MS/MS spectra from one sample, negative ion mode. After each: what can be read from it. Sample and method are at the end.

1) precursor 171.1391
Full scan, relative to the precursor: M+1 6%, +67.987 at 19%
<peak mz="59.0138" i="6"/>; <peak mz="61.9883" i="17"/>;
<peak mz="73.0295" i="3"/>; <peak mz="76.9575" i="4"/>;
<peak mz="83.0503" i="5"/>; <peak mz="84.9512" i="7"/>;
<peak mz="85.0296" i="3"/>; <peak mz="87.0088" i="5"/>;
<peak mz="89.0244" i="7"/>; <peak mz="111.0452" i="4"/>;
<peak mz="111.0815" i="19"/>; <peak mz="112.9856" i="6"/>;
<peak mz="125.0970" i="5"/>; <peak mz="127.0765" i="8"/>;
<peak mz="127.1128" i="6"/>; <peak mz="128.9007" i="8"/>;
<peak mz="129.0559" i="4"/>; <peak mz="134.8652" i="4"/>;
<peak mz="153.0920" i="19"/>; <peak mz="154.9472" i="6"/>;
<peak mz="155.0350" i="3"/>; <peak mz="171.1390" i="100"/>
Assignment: The ion is C10H19O2-. RT = 770 s Collision energy 30.

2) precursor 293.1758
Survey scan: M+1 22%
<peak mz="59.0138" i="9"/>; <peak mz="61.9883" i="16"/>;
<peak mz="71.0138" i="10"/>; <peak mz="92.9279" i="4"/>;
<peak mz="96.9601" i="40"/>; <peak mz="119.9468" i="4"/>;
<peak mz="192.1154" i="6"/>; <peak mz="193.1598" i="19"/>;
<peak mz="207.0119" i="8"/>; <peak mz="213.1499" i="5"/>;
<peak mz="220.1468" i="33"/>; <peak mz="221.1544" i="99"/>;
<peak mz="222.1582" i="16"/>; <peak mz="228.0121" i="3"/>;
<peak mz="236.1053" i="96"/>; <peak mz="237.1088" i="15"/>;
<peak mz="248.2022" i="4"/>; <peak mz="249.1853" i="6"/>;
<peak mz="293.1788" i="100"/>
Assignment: Fragments with one fitting formula: 71.0138 C3H3O2-, 59.0138 C2H3O2-. No confident formula. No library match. RT = 770 s Collision energy 30.

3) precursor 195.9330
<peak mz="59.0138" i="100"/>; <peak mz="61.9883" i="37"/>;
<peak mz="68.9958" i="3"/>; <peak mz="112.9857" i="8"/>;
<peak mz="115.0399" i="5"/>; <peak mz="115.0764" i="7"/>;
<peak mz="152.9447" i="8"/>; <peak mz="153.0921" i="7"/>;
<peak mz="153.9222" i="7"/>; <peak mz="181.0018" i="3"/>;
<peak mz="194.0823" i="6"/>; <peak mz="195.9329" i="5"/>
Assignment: No confident formula. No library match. RT = 771 s Collision energy 30.

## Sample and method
Sample origin: Homo sapiens
MS platform: Thermo Q Exactive Orbitrap
Clinical group: healthy control
Treatment: ayahuasca
Material: blood serum
This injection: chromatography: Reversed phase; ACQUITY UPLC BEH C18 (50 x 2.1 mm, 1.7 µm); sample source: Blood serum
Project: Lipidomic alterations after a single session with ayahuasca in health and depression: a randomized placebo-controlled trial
